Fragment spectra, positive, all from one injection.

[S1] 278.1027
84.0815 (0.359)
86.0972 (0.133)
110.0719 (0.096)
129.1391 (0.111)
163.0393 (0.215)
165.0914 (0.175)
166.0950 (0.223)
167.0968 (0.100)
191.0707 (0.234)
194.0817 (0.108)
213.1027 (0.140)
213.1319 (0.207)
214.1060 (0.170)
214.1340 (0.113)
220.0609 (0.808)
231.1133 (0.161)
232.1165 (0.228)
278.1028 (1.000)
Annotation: Candidate ion formulas, none certain: C14H16NO5+ 0.89. The first would be C14H15NO5 as [M+H]+. Assuming C14H16NO5+: main product ions: 220.0609 C11H10NO4+, 194.0817 C10H12NO3+, 191.0707 C11H11O3+, 165.0914 C10H13O2+, 163.0393 C9H7O3+, 84.0815 C5H10N+. Observed at 563 s.

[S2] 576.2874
70.0659 (0.040)
72.0815 (0.089) [C4H10N+]
74.0608 (0.030)
84.0450 (0.037)
86.0970 (0.246) [C5H12N+]
102.0554 (0.173) [C4H8NO2+]
120.0658 (0.136) [C4H10NO3+]
187.1079 (1.000) [C8H15N2O3+]
197.1288 (0.070) [C10H17N2O2+]
201.1237 (0.086) [C9H17N2O3+]
215.1029 (0.618) [C9H15N2O4+]
215.1377 (0.194)
225.1236 (0.037)
229.1183 (0.040)
233.1499 (0.041) [C10H21N2O4+]
243.1342 (0.040) [C11H19N2O4+]
326.1711 (0.077) [C15H24N3O5+]
344.1456 (0.120) [C14H22N3O7+]
Annotation: Likely formula C24H41N5O11 ([M+H]+, ion C24H42N5O11+). Observed at 539 s.
Ranked candidates for C24H41N5O11 [M+H]+: CC(C)CC(NC(=O)C(CCC(=O)O)NC(=O)C(NC(=O)C(N)CC(=O)O)C(C)C)C(=O)NC(C(=O)O)C(C)O (in silico) (0.11); not listed (0.89)

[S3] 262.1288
107.0860 (0.046) [C8H11+]
116.0347 (0.041) [C4H6NO3+]
119.0859 (0.042) [C9H11+]
136.0760 (0.048) [C8H10NO+]
142.0863 (0.043) [C7H12NO2+]
157.0763 (0.204)
161.1327 (0.123)
162.1361 (0.103)
175.0870 (0.097)
184.0972 (0.104) [C9H14NO3+ loss of C2H6O3]
202.1077 (1.000) [C9H16NO4+ loss of C2H4O2]
203.0820 (0.053)
207.1383 (0.109)
208.1418 (0.116)
221.0924 (0.071)
225.1488 (0.059)
226.1523 (0.065)
234.1241 (0.044)
Annotation: Likely formula C11H19NO6 ([M+H]+, ion C11H20NO6+). Observed at 584 s.

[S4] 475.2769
70.0659 (0.226) [C4H8N+]
72.0816 (0.120) [C4H10N+]
86.0971 (1.000) [C5H12N+]
87.1003 (0.093)
102.0555 (0.100) [C4H8NO2+]
104.0534 (0.158)
116.0710 (0.210) [C5H10NO2+]
132.1022 (0.102) [C6H14NO2+]
143.1182 (0.095) [C7H15N2O+]
183.1133 (0.144) [C9H15N2O2+]
187.1084 (0.128) [C8H15N2O3+]
187.1444 (0.438) [C9H19N2O2+]
197.1290 (0.203) [C10H17N2O2+]
201.1237 (0.896) [C9H17N2O3+]
213.1235 (0.096) [C10H17N2O3+]
215.1394 (0.217) [C10H19N2O3+]
229.1185 (0.594) [C10H17N2O4+]
243.1343 (0.337) [C11H19N2O4+]
Annotation: Best ion formula, uncertain: C21H39N4O8+. Observed at 554 s.

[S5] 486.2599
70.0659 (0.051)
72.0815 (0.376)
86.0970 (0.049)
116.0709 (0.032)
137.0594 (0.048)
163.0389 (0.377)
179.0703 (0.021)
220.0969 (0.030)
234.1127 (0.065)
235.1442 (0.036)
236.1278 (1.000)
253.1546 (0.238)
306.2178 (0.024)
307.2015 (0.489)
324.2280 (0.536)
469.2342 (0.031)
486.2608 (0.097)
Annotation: Likely formula C26H35N3O6 ([M+H]+, ion C26H36N3O6+). Observed at 541 s.

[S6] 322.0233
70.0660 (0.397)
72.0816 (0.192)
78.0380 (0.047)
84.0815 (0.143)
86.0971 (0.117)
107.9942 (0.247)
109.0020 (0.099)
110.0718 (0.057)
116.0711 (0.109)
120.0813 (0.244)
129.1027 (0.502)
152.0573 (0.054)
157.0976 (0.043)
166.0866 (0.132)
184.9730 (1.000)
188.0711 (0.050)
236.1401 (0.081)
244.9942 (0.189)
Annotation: Small ions: 120.0813 C8H10N+, 116.0711 C5H10NO2+, 110.0718 C5H8N3+, 86.0971 C5H12N+, 84.0815 C5H10N+, 72.0816 C4H10N+, 70.0660 C4H8N+. Possible markers: 120.0813 (phenylalanine immonium), 70.0660 (proline immonium). Observed at 540 s.

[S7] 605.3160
70.0660 (0.409) [C4H8N+]
72.0816 (0.187) [C4H10N+]
74.0608 (0.105) [C3H8NO+]
84.0451 (0.088) [C4H6NO+]
84.0815 (0.122) [C5H10N+]
86.0971 (0.986) [C5H12N+]
101.0716 (0.102) [C4H9N2O+]
110.0718 (0.096) [C5H8N3+]
116.0711 (0.201) [C5H10NO2+]
120.0812 (0.152) [C8H10N+]
159.0768 (0.110) [C6H11N2O3+]
173.1289 (0.555) [C8H17N2O2+]
201.1239 (1.000) [C9H17N2O3+]
213.1237 (0.082) [C10H17N2O3+]
215.1395 (0.172) [C10H19N2O3+]
229.1187 (0.346) [C10H17N2O4+]
274.1038 (0.102) [C10H16N3O6+]
286.1404 (0.124) [C12H20N3O5+]
Annotation: Best ion formula, uncertain: C25H45N6O11+. Another ion of the same compound would help confirm this. Observed at 558 s.

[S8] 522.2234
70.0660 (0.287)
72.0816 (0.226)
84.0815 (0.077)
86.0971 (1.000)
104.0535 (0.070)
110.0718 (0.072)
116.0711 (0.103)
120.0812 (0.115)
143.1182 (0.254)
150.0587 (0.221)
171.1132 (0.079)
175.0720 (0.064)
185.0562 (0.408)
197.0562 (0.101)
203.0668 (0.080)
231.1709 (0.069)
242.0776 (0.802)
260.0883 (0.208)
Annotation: Small ions: 120.0812 C8H10N+, 116.0711 C5H10NO2+, 110.0718 C5H8N3+, 86.0971 C5H12N+, 84.0815 C5H10N+, 72.0816 C4H10N+, 70.0660 C4H8N+. Possible markers: 86.0971 (leucine or isoleucine immonium), 70.0660 (proline immonium). Candidate ion formulas, none certain: C28H32N3O7+ 0.12. Observed at 546 s.

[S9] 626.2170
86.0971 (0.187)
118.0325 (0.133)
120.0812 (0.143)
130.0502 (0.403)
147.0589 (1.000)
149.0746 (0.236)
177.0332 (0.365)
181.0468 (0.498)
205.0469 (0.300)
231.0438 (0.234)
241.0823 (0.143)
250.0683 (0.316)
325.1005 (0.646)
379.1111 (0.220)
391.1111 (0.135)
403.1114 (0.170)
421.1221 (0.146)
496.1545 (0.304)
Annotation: Small ions: 130.0502 C5H8NO3+, 120.0812 C8H10N+, 86.0971 C5H12N+. Possible markers: 86.0971 (leucine or isoleucine immonium). Candidate ion formulas, none certain: C31H36N3O9S+ 0.13. Observed at 562 s.

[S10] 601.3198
70.0659 (1.000) [C4H8N+]
72.0816 (0.342) [C4H10N+]
86.0971 (0.567) [C5H12N+]
101.0715 (0.186) [C4H9N2O+]
116.0711 (0.184) [C5H10NO2+]
127.0870 (0.193) [C6H11N2O+]
155.0818 (0.276) [C7H11N2O2+]
171.1132 (0.191) [C8H15N2O2+]
181.0977 (0.130) [C9H13N2O2+]
199.1083 (0.308) [C9H15N2O3+]
201.1239 (0.596) [C9H17N2O3+]
217.1186 (0.127) [C9H17N2O4+]
219.1343 (0.191) [C9H19N2O4+]
229.1187 (0.180) [C10H17N2O4+]
245.0772 (0.103) [C9H13N2O6+]
256.1298 (0.231) [C11H18N3O4+]
286.1409 (0.164) [C12H20N3O5+]
316.1876 (0.245) [C14H26N3O5+]
Annotation: [M+H]+ of C26H44N6O10; a weak lead is CCC(C)C(N)C(=O)NCC(=O)NC(CC(=O)O)C(=O)N1CCCC1C(=O)NC(C(=O)NC(C(=O)O)C(C)O)C(C)C or something close to it. Likely class: Polypeptides. Observed at 553 s.

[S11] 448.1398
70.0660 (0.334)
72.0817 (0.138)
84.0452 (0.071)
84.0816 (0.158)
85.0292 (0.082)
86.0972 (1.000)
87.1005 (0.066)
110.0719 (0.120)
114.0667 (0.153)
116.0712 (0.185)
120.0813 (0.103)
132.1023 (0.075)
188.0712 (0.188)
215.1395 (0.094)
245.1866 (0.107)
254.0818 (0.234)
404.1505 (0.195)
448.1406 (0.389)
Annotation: Neutral losses: CO2 to 404.1505. Small ions: 120.0813 C8H10N+, 116.0712 C5H10NO2+, 114.0667 C4H8N3O+, 86.0972 C5H12N+, 85.0292 C4H5O2+, 84.0816 C5H10N+, 84.0452 C4H6NO+, 72.0817 C4H10N+, 70.0660 C4H8N+. Possible markers: 86.0972 (leucine or isoleucine immonium), 84.0816 (lysine or pipecolate immonium), 70.0660 (proline immonium). Candidate ion formulas, none certain: C17H26N3O9S+ 0.32. Observed at 570 s.

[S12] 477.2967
70.0660 (0.097) [C4H8N+]
72.0816 (0.056) [C4H10N+]
84.0815 (1.000) [C5H10N+]
86.0971 (0.122) [C5H12N+]
110.0718 (0.036)
116.0711 (0.082) [C5H10NO2+]
120.0812 (0.088) [C8H10N+]
130.0867 (0.084) [C6H12NO2+]
164.0935 (0.052) [C6H14NO4+]
187.1446 (0.052) [C9H19N2O2+]
215.1401 (0.032)
263.1396 (0.030)
293.1867 (0.121) [C16H25N2O3+]
413.2810 (0.029)
431.2921 (0.097) [C25H39N2O4+ loss of CH2O2]
441.2765 (0.029)
459.2868 (0.100) [C26H39N2O5+ loss of H2O]
477.2975 (0.357) [C26H41N2O6+ precursor]
Annotation: Composition C26H41N2O6+; not identified further. A better scan would help confirm this. Observed at 576 s.

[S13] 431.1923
70.0659 (0.328) [C4H8N+]
72.0815 (0.689) [C4H10N+]
86.0970 (0.513) [C5H12N+]
101.0715 (0.052) [C4H9N2O+]
116.0710 (0.085) [C5H10NO2+]
143.1182 (0.063) [C7H15N2O+]
170.0603 (0.083) [C11H8NO+]
170.0815 (0.074) [C8H12NO3+]
187.1086 (0.209) [C8H15N2O3+]
187.1443 (1.000) [C9H19N2O2+]
199.1081 (0.168) [C9H15N2O3+]
215.1047 (0.183) [C9H15N2O4+]
215.1391 (0.662) [C10H19N2O3+]
217.0642 (0.092)
217.1548 (0.488) [C10H21N2O3+]
227.1029 (0.102) [C10H15N2O4+]
245.1134 (0.106) [C10H17N2O5+]
316.1297 (0.058) [C16H18N3O4+]
Annotation: Likely formula C21H26N4O6 ([M+H]+, ion C21H27N4O6+). Observed at 540 s.

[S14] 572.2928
70.0659 (0.226) [C4H8N+]
72.0816 (0.137) [C4H10N+]
81.0342 (0.234) [C5H5O+]
86.0970 (0.477) [C5H12N+]
102.0555 (0.044) [C4H8NO2+]
116.0710 (0.168) [C5H10NO2+]
152.0569 (1.000)
155.0817 (0.174) [C7H11N2O2+]
201.1239 (0.040)
213.0875 (0.038)
215.1394 (0.096) [C10H19N2O3+]
217.0824 (0.155) [C8H13N2O5+]
217.1168 (0.041)
226.1553 (0.036)
245.0770 (0.827) [C9H13N2O6+]
254.1503 (0.074) [C12H20N3O3+]
343.1982 (0.046)
358.1614 (0.078) [C15H24N3O7+]
Annotation: Likely formula C25H41N5O10 ([M+H]+, ion C25H42N5O10+). A better scan would help confirm this. Observed at 552 s.

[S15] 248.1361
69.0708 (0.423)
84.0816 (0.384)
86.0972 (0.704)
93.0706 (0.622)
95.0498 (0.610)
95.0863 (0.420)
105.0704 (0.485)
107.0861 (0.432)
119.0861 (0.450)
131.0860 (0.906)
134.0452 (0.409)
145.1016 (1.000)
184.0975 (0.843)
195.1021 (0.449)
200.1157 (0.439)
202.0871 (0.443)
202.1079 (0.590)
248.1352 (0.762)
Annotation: Small ions: 119.0861 C9H11+, 107.0861 C8H11+, 105.0704 C8H9+, 95.0863 C7H11+, 95.0498 C6H7O+, 93.0706 C7H9+, 86.0972 C5H12N+, 84.0816 C5H10N+, 69.0708 C5H9+. Possible markers: 86.0972 (leucine or isoleucine immonium), 84.0816 (lysine or pipecolate immonium). Observed at 591 s.

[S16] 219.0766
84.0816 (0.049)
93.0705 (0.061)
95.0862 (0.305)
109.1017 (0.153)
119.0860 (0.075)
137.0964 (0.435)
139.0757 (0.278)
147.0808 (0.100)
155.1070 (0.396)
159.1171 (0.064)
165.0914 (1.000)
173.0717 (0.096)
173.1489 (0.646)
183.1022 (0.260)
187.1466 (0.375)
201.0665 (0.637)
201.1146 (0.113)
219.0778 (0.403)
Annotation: Neutral losses: H2O to 201.0665. Small ions: 119.0860 C9H11+, 109.1017 C8H13+, 95.0862 C7H11+, 93.0705 C7H9+. Observed at 593 s.

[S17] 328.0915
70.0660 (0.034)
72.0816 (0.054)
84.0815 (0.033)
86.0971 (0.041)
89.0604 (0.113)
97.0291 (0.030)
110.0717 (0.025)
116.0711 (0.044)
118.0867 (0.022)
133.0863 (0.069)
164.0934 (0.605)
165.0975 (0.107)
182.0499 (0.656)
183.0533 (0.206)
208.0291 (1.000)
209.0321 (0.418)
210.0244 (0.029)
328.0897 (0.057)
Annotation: Likely formula C11H14N6O4S ([M+H]+, ion C11H15N6O4S+). The selected precursor is its M+1 isotope peak. Observed at 581 s.

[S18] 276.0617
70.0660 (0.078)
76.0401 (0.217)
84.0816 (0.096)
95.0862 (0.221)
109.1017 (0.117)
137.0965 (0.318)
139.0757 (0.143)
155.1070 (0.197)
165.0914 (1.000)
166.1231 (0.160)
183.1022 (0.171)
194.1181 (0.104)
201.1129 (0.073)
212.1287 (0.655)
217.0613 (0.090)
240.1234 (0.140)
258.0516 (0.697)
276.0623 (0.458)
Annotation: Composition C12H10N3O5+; not identified further. A better scan would help confirm this. Much of the strong signal is not assigned to this ion. Observed at 561 s.

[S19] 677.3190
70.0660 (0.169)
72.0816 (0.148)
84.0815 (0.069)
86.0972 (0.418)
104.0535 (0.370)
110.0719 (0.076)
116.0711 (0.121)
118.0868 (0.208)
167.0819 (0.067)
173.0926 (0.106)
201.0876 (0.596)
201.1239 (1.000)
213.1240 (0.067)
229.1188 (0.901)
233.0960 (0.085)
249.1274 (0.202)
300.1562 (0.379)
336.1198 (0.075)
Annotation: Small ions: 173.0926 C7H13N2O3+, 118.0868 C5H12NO2+, 116.0711 C5H10NO2+, 110.0719 C5H8N3+, 86.0972 C5H12N+, 84.0815 C5H10N+, 72.0816 C4H10N+, 70.0660 C4H8N+. Possible markers: 86.0972 (leucine or isoleucine immonium), 70.0660 (proline immonium). Candidate ion formulas, none certain: C28H49N6O11S+ 0.08. Observed at 577 s.

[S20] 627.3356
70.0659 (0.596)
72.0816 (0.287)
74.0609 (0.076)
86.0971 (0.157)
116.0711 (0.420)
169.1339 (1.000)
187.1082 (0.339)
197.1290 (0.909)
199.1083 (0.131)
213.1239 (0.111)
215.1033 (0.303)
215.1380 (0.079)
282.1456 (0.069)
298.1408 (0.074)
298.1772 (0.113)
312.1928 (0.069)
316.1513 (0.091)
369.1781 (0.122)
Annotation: Small ions: 116.0711 C5H10NO2+, 86.0971 C5H12N+, 74.0609 C3H8NO+, 72.0816 C4H10N+, 70.0659 C4H8N+. Possible markers: 86.0971 (leucine or isoleucine immonium), 70.0659 (proline immonium). Observed at 544 s.

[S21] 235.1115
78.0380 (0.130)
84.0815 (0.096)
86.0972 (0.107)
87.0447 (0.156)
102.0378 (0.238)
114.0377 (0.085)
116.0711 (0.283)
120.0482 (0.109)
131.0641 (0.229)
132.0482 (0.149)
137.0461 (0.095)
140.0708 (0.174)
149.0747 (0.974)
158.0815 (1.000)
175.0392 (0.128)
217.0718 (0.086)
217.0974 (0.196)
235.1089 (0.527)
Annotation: Candidate ion formulas, none certain: C9H19N2O3S+ 0.87. The first would be C9H18N2O3S as [M+H]+. Assuming C9H19N2O3S+: fragments: 158.0815 C7H12NO3+, 149.0747 C5H13N2OS+, 140.0708 C7H10NO2+, 132.0482 C5H10NOS+, 131.0641 C5H11N2S+, 120.0482 C4H10NOS+, 116.0711 C5H10NO2+, 114.0377 C5H8NS+, 102.0378 C4H8NS+, 87.0447 C4H7O2+, 86.0972 C5H12N+, 84.0815 C5H10N+, 78.0380 C2H8NS+. Observed at 572 s.

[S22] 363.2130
70.0660 (0.458) [C4H8N+]
72.0816 (0.311) [C4H10N+]
84.0815 (0.151) [C5H10N+]
86.0971 (0.182) [C5H12N+]
110.0718 (0.087)
116.0711 (0.189) [C5H10NO2+]
120.0813 (0.189) [C8H10N+]
150.0917 (0.454) [C9H12NO+]
152.1073 (0.148) [C9H14NO+]
182.0135 (0.223)
186.1130 (0.290) [C9H16NO3+]
210.1131 (0.111)
215.1395 (0.161) [C10H19N2O3+]
216.1430 (0.088)
241.1552 (0.120) [C12H21N2O3+]
251.0473 (0.086)
263.1762 (0.124) [C15H23N2O2+]
309.1816 (1.000) [C16H25N2O4+ loss of 3 H2O]
Annotation: Likely formula C16H30N2O7 ([M+H]+, ion C16H31N2O7+). Observed at 548 s.

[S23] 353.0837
61.0114 (0.179) [C2H5S+]
84.0449 (0.127) [C4H6NO+]
88.0220 (0.194) [C3H6NS+]
126.0552 (0.026)
130.0499 (1.000) [C5H8NO3+]
134.0269 (0.402) [C4H8NO2S+]
172.0603 (0.084) [C7H10NO4+]
182.0303 (0.021)
199.0537 (0.030)
245.0591 (0.023)
259.0747 (0.034)
Annotation: Best ion formula, uncertain: C12H21N2O6S2+. Observed at 592 s.
Ranked candidates for C12H20N2O6S2 [M+H]+: CSCSCC(NC(=O)CCC(NC(C)=O)C(=O)O)C(=O)O (in silico) (0.10); not listed (0.90)

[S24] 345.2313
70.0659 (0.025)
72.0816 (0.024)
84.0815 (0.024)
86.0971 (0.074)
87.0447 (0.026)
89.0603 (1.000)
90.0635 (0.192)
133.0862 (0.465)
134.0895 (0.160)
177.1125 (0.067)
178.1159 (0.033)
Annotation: [M+NH4]+ of C14H30O8, probably heptaethylene glycol, OCCOCCOCCOCCOCCOCCOCCO. Likely class: Organooxygen compounds. The selected precursor is its M+1 isotope peak. Observed at 554 s.

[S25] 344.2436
60.0818 (0.175) [C3H10N+]
70.0660 (0.206) [C4H8N+]
72.0816 (0.169) [C4H10N+]
81.0707 (0.168) [C6H9+]
84.0815 (0.243) [C5H10N+]
85.0291 (0.314) [C4H5O2+]
86.0972 (0.322) [C5H12N+]
89.0604 (0.256)
110.0719 (0.151)
116.0711 (0.241) [C5H10NO2+]
123.1173 (0.180) [C9H15+]
133.0864 (0.163)
137.1329 (1.000) [C10H17+]
165.1279 (0.192) [C11H17O+]
181.0741 (0.190) [C9H11NO3+•]
183.1384 (0.245) [C11H19O2+]
201.1491 (0.247) [C11H21O3+]
344.2441 (0.597) [C18H34NO5+ precursor]
Annotation: A weak lead: CAR 11:1;O, C18H33NO5, [M+H]+. Observed at 580 s.

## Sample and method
Source: Mus musculus
Instrument: Q-Exactive
Study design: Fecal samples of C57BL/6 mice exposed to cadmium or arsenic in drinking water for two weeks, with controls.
Sample: strain: C57BL/6; method: nanoLC Q-Exactive positive DDA; material: feces; time: 2 weeks exposure; medium: drinking water
Dataset: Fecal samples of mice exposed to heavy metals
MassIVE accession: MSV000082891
